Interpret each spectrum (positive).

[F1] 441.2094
121.062|43 <C6H10NaO+>, 121.100|24 <C9H13+>, 122.096|35, 123.040|100, 123.080|40, 137.057|67, 139.072|28 <C6H12NaO2+>, 179.068|31 <C8H12NaO3+>, 179.101|24, 181.083|71, 183.063|24, 193.084|40, 195.098|29 <C9H16NaO3+>, 197.079|38 <C10H13O4+>, 209.078|48, 223.096|22 <C12H15O4+>, 235.128|24 <C12H20NaO3+>, 237.111|72, 237.145|34 <C12H22NaO3+>, 239.089|25, 251.086|23 <C11H16NaO5+>, 251.129|22, 253.103|32 <C11H18NaO5+>, 255.120|56, 267.122|34 <C14H19O5+>, 311.147|25, 439.233|36, 441.215|27
Result: C20H34NaO9+; most likely C20H34O9 as [M+Na]+. No structure assigned. A better scan would help confirm this. Estimated probability 0.80. It comes off at 422 s.

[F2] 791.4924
661.353|1 <C34H54NaO11+>, 735.429|4 <C38H64NaO12+ loss of C4H8>, 736.431|2, 791.492|100 <C42H72NaO12+ (precursor)>
Result: Best ion formula, uncertain: C42H72NaO12+. A better scan would help confirm this. Estimated probability 0.75. It comes off at 429 s.

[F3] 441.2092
109.100|31 <C8H13+>, 122.096|31, 123.040|100, 123.079|32, 137.056|34, 139.072|19 <C6H12NaO2+>, 164.079|21, 165.050|21 <C7H10NaO3+>, 179.066|24 <C8H12NaO3+>, 181.083|45, 183.062|38 <C7H12NaO4+>, 193.083|31 <C9H14NaO3+>, 193.118|17 <C10H18NaO2+>, 195.099|22 <C9H16NaO3+>, 197.078|34 <C8H14NaO4+>, 209.077|38, 223.096|23 <C12H15O4+>, 235.130|19 <C12H20NaO3+>, 237.110|56, 238.113|22, 239.091|20 <C12H15O5+>, 251.121|29, 253.101|23, 255.119|38 <C11H20NaO5+>, 293.134|24 <C14H22NaO5+>, 295.150|20 <C14H24NaO5+>, 311.141|19, 439.231|22
Result: C20H34NaO9+; most likely C20H34O9 as [M+Na]+. No structure assigned. A better scan would help confirm this. Estimated probability 0.79. It comes off at 411 s.

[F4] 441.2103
113.059|23 <C6H9O2+>, 121.063|19 <C8H9O+>, 121.101|19 <C9H13+>, 122.095|27, 123.042|100, 123.079|42, 124.043|20, 137.057|38, 165.053|24 <C9H9O3+>, 179.066|31 <C8H12NaO3+>, 179.106|20 <C11H15O2+>, 181.083|44, 183.060|34 <C7H12NaO4+>, 193.086|28 <C11H13O3+>, 195.100|37 <C11H15O3+>, 197.076|32 <C8H14NaO4+>, 209.076|49, 209.120|18, 223.094|26, 235.129|19 <C12H20NaO3+>, 237.108|39, 237.147|31 <C14H21O3+>, 249.113|19, 251.127|39 <C14H19O4+>, 255.120|44, 267.119|24 <C12H20NaO5+>, 309.168|21, 425.377|23
Result: C20H34NaO9+; most likely C20H34O9 as [M+Na]+. No structure assigned. A better scan would help confirm this. Estimated probability 0.80. It comes off at 415 s.

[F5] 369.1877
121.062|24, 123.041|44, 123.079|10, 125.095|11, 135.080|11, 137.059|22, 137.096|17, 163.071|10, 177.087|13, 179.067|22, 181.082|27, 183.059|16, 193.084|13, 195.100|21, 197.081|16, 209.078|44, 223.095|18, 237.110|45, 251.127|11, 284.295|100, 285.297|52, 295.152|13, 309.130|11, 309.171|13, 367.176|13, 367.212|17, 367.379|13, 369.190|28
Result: Best ion formula, uncertain: C19H29O7+. This spectrum alone may not be enough to confirm it. Some main peaks are unassigned, so the spectrum may be mixed. It comes off at 433 s.

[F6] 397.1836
121.100|28 <C9H13+>, 122.096|36, 123.040|37, 123.079|59, 137.057|41, 139.074|26 <C8H11O2+>, 163.070|29, 165.088|27 <C8H14NaO2+>, 179.067|49 <C8H12NaO3+>, 181.086|30, 183.060|29, 193.083|30 <C9H14NaO3+>, 195.100|28 <C11H15O3+>, 205.084|30 <C12H13O3+>, 207.099|51, 209.078|100, 211.096|31 <C11H15O4+>, 223.094|63, 237.108|31, 251.091|24, 251.128|28 <C14H19O4+>, 267.121|75 <C14H19O5+>, 277.142|25 <C16H21O4+>, 323.147|36, 394.347|29, 395.168|30, 395.212|32, 397.179|29 <C18H30NaO8+ (precursor)>
Result: C18H30NaO8+; most likely C18H30O8 as [M+Na]+. No structure assigned. A better scan would help confirm this. Estimated probability 0.84. It comes off at 434 s.

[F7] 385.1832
83.085|9 <C6H11+>, 95.047|12 <C4H8NaO+>, 109.064|11 <C7H9O+>, 109.102|15, 121.061|23 <C6H10NaO+>, 123.040|69, 123.080|13, 125.020|16 <C4H6NaO3+>, 137.057|40, 139.072|11 <C6H12NaO2+>, 163.075|13 <C10H11O2+>, 164.078|13, 165.048|11, 179.067|22 <C8H12NaO3+>, 179.105|10 <C11H15O2+>, 181.083|25, 183.061|58 <C7H12NaO4+>, 195.101|10 <C11H15O3+>, 197.077|13 <C8H14NaO4+>, 209.079|10, 223.097|12, 225.074|11 <C9H14NaO5+>, 237.112|18, 255.119|100 <C11H20NaO5+>, 256.122|12, 383.203|10, 383.254|11, 385.185|13 <C17H30NaO8+ (precursor)>
Result: Best ion formula, uncertain: C17H30NaO8+. Estimated probability 0.60. It comes off at 435 s.

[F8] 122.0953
66.035|2, 77.038|4 <C6H5+ loss of C2H7N>, 79.054|18 <C6H7+ loss of C2H5N>, 81.070|5 <C6H9+ loss of C2H3N>, 93.064|2, 94.064|1 <C6H8N+ loss of C2H4>, 95.050|2, 105.044|9, 106.064|23 <C7H8N+ loss of CH4>, 107.072|16 <C7H9N+•>, 108.078|2, 120.080|9, 122.096|100 <C8H12N+ (precursor)>
Result: C8H12N+; most likely C8H11N as [M+H]+. No structure assigned. Estimated probability 0.89. It comes off at 432 s.
Candidates for C8H11N [M+H]+, with the chance of each: 2,4,6-Trimethylpyridine, Cc1cc(C)nc(C)c1 21%; 3,5-Xylidine, Cc1cc(C)cc(N)c1 4%; 2,3-Xylidine, Cc1cccc(N)c1C 3%; 2,4-Dimethylaniline, Cc1ccc(N)c(C)c1 3%; something else 69%

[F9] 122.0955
77.038|4 <C6H5+ loss of C2H7N>, 79.053|15 <C6H7+ loss of C2H5N>, 80.050|5 <C5H6N+ loss of C3H6>, 81.069|7 <C6H9+ loss of C2H3N>, 92.049|3 <C6H6N+ loss of C2H6>, 95.046|1, 103.053|1, 105.045|9, 106.064|33 <C7H8N+ loss of CH4>, 107.071|18, 108.075|2, 120.081|12, 122.096|100 <C8H12N+ (precursor)>
Result: C8H12N+; most likely C8H11N as [M+H]+. No structure assigned. Estimated probability 0.89. It comes off at 426 s.
Candidates for C8H11N [M+H]+, with the chance of each: 2,4,6-Trimethylpyridine, Cc1cc(C)nc(C)c1 21%; 3,5-Xylidine, Cc1cc(C)cc(N)c1 4%; 2,3-Xylidine, Cc1cccc(N)c1C 3%; 2,4-Dimethylaniline, Cc1ccc(N)c(C)c1 3%; something else 69%

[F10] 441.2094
97.064|39 <C6H9O+>, 121.061|56 <C6H10NaO+>, 123.041|100, 123.080|61, 123.116|30 <C9H15+>, 137.055|67, 163.073|33 <C8H12NaO2+>, 179.069|34 <C10H11O3+>, 179.105|30 <C11H15O2+>, 181.083|91, 183.064|56 <C9H11O4+>, 195.098|63 <C9H16NaO3+>, 209.076|86, 211.091|30, 221.114|30, 223.096|46 <C12H15O4+>, 235.131|46, 237.108|88, 237.145|34 <C12H22NaO3+>, 239.086|28 <C10H16NaO5+>, 251.089|29 <C11H16NaO5+>, 251.127|31 <C14H19O4+>, 255.118|43 <C11H20NaO5+>, 267.122|38 <C14H19O5+>, 277.140|30 <C14H22NaO4+>, 311.147|45, 438.413|37, 439.231|31
Result: Best ion formula, uncertain: C20H34NaO9+. A better scan would help confirm this. Estimated probability 0.77. It comes off at 419 s.

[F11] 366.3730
88.075|2, 102.091|1, 123.041|3, 130.123|1, 179.068|2, 181.086|1, 183.062|1, 193.085|1, 209.077|1, 223.093|1, 237.110|2, 251.128|1, 284.295|100 <C18H38NO+ loss of C6H10>, 285.298|19, 286.299|2, 366.373|21 <C24H48NO+ (precursor)>
Result: C24H48NO+; most likely C24H47NO as [M+H]+. No structure assigned. A better scan would help confirm this. Estimated probability 0.90. It comes off at 430 s.
Candidates for C24H47NO [M+H]+, with the chance of each: N-cyclohexyloctadecanamide, CCCCCCCCCCCCCCCCCC(=O)NC1CCCCC1 33%; something else 67%

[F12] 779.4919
123.039|4, 137.058|3, 179.067|2, 183.063|2 <C9H11O4+>, 193.086|2 <C11H13O3+>, 195.098|3, 197.079|3 <C10H13O4+>, 221.115|1 <C13H17O3+>, 237.108|2, 251.128|2 <C14H19O4+>, 253.145|2, 255.120|3 <C13H19O5+>, 267.119|2, 271.116|2 <C13H19O6+>, 281.136|2 <C15H21O5+>, 295.154|2 <C16H23O5+>, 313.158|2 <C23H21O+>, 322.166|2, 335.145|2 <C18H23O6+>, 381.191|2 <C20H29O7+>, 387.199|2 <C19H31O8+>, 403.196|3 <C19H31O9+>, 425.214|2 <C22H33O8+>, 437.190|1, 457.206|2 <C22H33O10+>, 723.427|5 <C39H63O12+ loss of C4H8>, 777.478|12, 779.493|100 <C43H71O12+ (precursor)>
Result: Best ion formula, uncertain: C43H71O12+. A better scan would help confirm this. Estimated probability 0.50. It comes off at 424 s.
Candidates for C43H70O12 [M+H]+, with the chance of each: Trinactin, CCC1CC2CCC(O2)C(C)C(=O)OC(CC)CC2CCC(O2)C(C)C(=O)OC(CC)CC2CCC(O2)C(C)C(=O)OC(C)CC2CCC(O2)C(C)C(=O)O1 19%; CCC1CC2CCC(O2)C(C)C(=O)OC(C)CC2CCC(O2)C(C)C(=O)OC(C(C)C)CC2CCC(O2)C(C)C(=O)OC(C)CC2CCC(O2)C(C)C(=O)O1 17%; something else 64%

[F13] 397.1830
109.063|28 <C7H9O+>, 109.100|54 <C8H13+>, 111.079|29 <C7H11O+>, 122.102|31, 123.040|73, 123.079|58, 135.115|28, 137.058|31, 137.096|32 <C9H13O+>, 138.090|29, 141.088|26 <C6H14NaO2+>, 153.053|32 <C8H9O3+>, 153.091|26 <C9H13O2+>, 163.072|59 <C8H12NaO2+>, 179.070|29 <C10H11O3+>, 181.083|46, 183.061|30 <C7H12NaO4+>, 193.085|56 <C11H13O3+>, 207.098|92 <C10H16NaO3+>, 209.078|100, 223.092|39 <C10H16NaO4+>, 237.116|26, 267.117|63 <C12H20NaO5+>, 283.115|50, 311.188|26, 323.146|47, 395.214|36, 397.180|37 <C18H30NaO8+ (precursor)>
Result: C18H30NaO8+; most likely C18H30O8 as [M+Na]+. No structure assigned. A better scan would help confirm this. Estimated probability 0.84. It comes off at 433 s.

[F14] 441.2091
122.095|37, 123.042|100, 123.079|50, 137.058|32, 137.094|21 <C9H13O+>, 163.072|24 <C8H12NaO2+>, 164.077|21, 177.089|35, 179.067|27 <C8H12NaO3+>, 179.101|28, 181.082|82, 183.061|25 <C7H12NaO4+>, 193.081|28 <C9H14NaO3+>, 197.078|56, 209.079|43, 221.114|25 <C11H18NaO3+>, 223.093|22 <C10H16NaO4+>, 235.131|23, 237.108|42, 237.147|32 <C14H21O3+>, 249.107|24 <C12H18NaO4+>, 251.126|37 <C14H19O4+>, 253.104|33, 255.124|42, 267.120|29, 295.150|35 <C14H24NaO5+>, 311.148|22 <C16H23O6+>, 439.237|26
Result: C20H34NaO9+; most likely C20H34O9 as [M+Na]+. No structure assigned. A better scan would help confirm this. Estimated probability 0.81. It comes off at 414 s.

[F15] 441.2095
121.062|42 <C6H10NaO+>, 122.094|39, 123.041|100, 137.056|29, 163.075|21 <C10H11O2+>, 165.051|25 <C7H10NaO3+>, 177.088|28 <C9H14NaO2+>, 179.066|38 <C8H12NaO3+>, 179.103|27 <C9H16NaO2+>, 181.084|67, 183.061|38 <C7H12NaO4+>, 191.071|21 <C11H11O3+>, 191.106|28 <C12H15O2+>, 195.100|57 <C11H15O3+>, 197.077|59 <C8H14NaO4+>, 209.080|57, 223.094|30, 235.129|30 <C12H20NaO3+>, 237.109|37, 237.150|32, 251.125|49, 253.108|38, 255.120|54, 267.119|24 <C12H20NaO5+>, 293.137|23, 295.150|41 <C14H24NaO5+>, 438.411|23, 439.229|34
Result: C20H34NaO9+; most likely C20H34O9 as [M+Na]+. No structure assigned. A better scan would help confirm this. Estimated probability 0.80. It comes off at 425 s.

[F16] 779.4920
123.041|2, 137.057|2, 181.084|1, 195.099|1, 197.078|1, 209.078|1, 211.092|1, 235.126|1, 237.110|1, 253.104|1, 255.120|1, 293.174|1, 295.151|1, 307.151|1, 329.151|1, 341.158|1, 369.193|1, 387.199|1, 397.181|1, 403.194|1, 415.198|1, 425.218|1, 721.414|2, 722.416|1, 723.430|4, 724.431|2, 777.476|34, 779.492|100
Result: Best ion formula, uncertain: C43H71O12+. A better scan would help confirm this. It comes off at 420 s.

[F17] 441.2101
109.101|18 <C8H13+>, 121.061|20 <C6H10NaO+>, 122.095|17, 123.041|100, 123.080|23, 137.058|31, 165.053|21, 179.067|18 <C8H12NaO3+>, 181.082|52, 183.063|21 <C9H11O4+>, 193.082|52 <C9H14NaO3+>, 195.100|24 <C11H15O3+>, 197.076|40 <C8H14NaO4+>, 209.077|24, 237.110|59, 237.144|18 <C12H22NaO3+>, 239.090|17 <C12H15O5+>, 251.125|22, 253.104|21, 255.120|54, 267.122|26 <C14H19O5+>, 295.150|23 <C14H24NaO5+>, 309.131|21 <C14H22NaO6+>, 311.150|36, 313.163|19 <C16H25O6+>, 351.178|17, 439.226|17, 439.414|21
Result: C20H34NaO9+; most likely C20H34O9 as [M+Na]+. No structure assigned. A better scan would help confirm this. Estimated probability 0.72. It comes off at 427 s.

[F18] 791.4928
123.041|1, 661.353|1 <C34H54NaO11+>, 679.363|1 <C34H56NaO12+>, 735.428|5 <C38H64NaO12+ loss of C4H8>, 736.433|2, 737.433|1, 791.492|100 <C42H72NaO12+ (precursor)>
Result: Best ion formula, uncertain: C42H72NaO12+. A better scan would help confirm this. Estimated probability 0.70. It comes off at 428 s.

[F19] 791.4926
123.041|5, 137.056|3, 164.080|1, 179.068|1 <C8H12NaO3+>, 181.083|2, 193.083|1 <C9H14NaO3+>, 195.100|1 <C11H15O3+>, 197.077|2 <C8H14NaO4+>, 209.078|3, 221.114|1 <C11H18NaO3+>, 223.095|2 <C12H15O4+>, 237.108|2, 253.102|2 <C11H18NaO5+>, 255.119|3 <C11H20NaO5+>, 267.120|1, 271.113|1 <C11H20NaO6+>, 329.158|2 <C16H25O7+>, 369.191|2 <C19H29O7+>, 387.202|1, 397.184|2, 415.187|1, 427.227|1, 459.220|1, 661.354|2 <C34H54NaO11+>, 735.436|5, 736.427|3 <C38H65NaO12+•>, 789.591|1, 791.493|100 <C42H72NaO12+ (precursor)>
Result: Best ion formula, uncertain: C42H72NaO12+. A better scan would help confirm this. Estimated probability 0.74. It comes off at 431 s.

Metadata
Organism or sample type: Lectera capsici
Mass spectrometer: impact HD
Preparation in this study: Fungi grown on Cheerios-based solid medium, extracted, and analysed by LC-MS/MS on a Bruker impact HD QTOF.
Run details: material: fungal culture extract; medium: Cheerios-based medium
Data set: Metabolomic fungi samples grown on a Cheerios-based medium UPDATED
Tags: Metabolomic, fungi, Microbes, Cheerios
